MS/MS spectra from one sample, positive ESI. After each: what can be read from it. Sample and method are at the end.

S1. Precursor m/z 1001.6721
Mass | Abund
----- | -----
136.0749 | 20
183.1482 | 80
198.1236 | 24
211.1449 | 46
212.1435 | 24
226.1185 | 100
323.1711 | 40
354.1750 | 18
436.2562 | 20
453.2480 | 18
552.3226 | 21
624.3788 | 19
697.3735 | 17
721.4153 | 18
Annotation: Unknown. Retention time: 5.1 min.

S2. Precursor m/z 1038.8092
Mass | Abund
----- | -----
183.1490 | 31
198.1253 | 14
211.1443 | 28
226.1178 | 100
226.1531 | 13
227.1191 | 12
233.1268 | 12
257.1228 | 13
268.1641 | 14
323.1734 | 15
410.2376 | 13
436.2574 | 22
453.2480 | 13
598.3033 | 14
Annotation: No annotation. Retention time: 5.0 min.

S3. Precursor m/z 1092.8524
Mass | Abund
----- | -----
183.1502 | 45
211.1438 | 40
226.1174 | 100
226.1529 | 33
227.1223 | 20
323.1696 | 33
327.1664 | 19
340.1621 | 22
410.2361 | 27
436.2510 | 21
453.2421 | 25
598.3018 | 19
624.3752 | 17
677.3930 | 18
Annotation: No confident match or formula. Retention time: 5.1 min.

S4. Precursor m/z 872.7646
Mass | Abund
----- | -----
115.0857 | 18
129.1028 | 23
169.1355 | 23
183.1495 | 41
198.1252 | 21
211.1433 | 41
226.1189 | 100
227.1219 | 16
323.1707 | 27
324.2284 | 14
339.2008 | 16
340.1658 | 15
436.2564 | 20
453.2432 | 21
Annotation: Fragments with one fitting formula: 129.1028 C6H13N2O+. Retention time: 5.1 min.

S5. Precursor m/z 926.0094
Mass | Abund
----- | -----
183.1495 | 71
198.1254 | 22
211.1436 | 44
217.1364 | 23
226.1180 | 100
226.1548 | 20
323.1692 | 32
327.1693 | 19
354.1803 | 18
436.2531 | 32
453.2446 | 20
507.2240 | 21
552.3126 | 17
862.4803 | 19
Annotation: Unknown. Retention time: 5.1 min.

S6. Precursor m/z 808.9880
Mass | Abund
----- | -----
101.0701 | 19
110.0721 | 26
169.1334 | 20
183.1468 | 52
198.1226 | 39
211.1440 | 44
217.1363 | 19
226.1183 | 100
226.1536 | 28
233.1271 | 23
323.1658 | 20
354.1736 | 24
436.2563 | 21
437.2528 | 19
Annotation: Unassigned. Retention time: 5.0 min.

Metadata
Sample origin: Homo sapiens
Instrument: maXis
Method: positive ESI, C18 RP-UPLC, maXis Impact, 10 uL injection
Clinical group: healthy
Extract: methanol-water (4:1)
Material: breast milk
